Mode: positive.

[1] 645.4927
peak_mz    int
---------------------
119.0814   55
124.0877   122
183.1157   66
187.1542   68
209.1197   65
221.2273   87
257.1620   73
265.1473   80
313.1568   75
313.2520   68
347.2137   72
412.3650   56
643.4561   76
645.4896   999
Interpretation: Tentative composition C34H70NaO9+. This ion alone may not settle the call. RT = 8.3 min

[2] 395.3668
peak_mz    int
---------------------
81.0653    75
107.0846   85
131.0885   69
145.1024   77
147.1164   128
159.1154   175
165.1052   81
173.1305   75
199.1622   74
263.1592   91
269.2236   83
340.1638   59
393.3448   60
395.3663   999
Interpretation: Tentative composition C29H47+. RT = 8.3 min

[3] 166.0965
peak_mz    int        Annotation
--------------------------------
107.0099   13
124.0876   255        C6H10N3+ (C2H2O lost)
151.0060   47
166.0978   999        C8H12N3O+ (precursor)
Interpretation: C8H12N3O+; most likely C8H11N3O as [M+H]+. No structure assigned. This scan alone may not settle the call. Confidence 0.73. RT = 8.3 min

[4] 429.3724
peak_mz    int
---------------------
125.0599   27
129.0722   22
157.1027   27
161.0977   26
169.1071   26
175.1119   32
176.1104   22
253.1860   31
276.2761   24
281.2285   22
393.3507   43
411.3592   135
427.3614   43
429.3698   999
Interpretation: Tentative composition C29H49O2+. RT = 8.4 min

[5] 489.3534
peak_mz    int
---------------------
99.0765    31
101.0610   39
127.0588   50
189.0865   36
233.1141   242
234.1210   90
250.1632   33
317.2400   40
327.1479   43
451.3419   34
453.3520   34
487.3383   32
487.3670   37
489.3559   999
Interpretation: Tentative composition C30H49O5+. This scan alone may not settle the call. RT = 8.2 min

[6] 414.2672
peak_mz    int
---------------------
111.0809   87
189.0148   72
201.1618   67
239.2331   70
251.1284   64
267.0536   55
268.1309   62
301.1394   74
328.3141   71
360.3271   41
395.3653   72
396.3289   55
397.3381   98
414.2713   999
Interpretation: Fragments with one fitting formula: 111.0809 C7H11O+. RT = 8.3 min

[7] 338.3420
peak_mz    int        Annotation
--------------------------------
97.0622    21
97.1025    43
109.0978   30
153.1292   23
184.1666   24
193.1932   18
197.1912   21         C13H25O+
237.2586   20         C17H33+
268.2614   31         C17H34NO+ (C5H10 lost)
282.2762   24
303.3053   48         C22H39+ (H2O + NH3 lost)
321.3174   128        C22H41O+ (NH3 lost)
322.3243   34
338.3421   999        C22H44NO+ (precursor)
Interpretation: Likely the lipid FA 22:1 amide (C22H43NO, [M+H]+). This scan alone may not settle the call. Confidence 0.83. RT = 8.3 min

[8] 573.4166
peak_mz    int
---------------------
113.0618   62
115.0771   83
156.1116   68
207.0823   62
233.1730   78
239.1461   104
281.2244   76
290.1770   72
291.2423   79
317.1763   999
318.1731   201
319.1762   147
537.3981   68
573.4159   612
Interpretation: Tentative composition C33H58NaO6+. This scan alone may not settle the call. Much of the strong signal is not assigned to this ion. RT = 8.5 min

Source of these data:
Source: Homo sapiens
Mass spectrometer: maXis
Preparation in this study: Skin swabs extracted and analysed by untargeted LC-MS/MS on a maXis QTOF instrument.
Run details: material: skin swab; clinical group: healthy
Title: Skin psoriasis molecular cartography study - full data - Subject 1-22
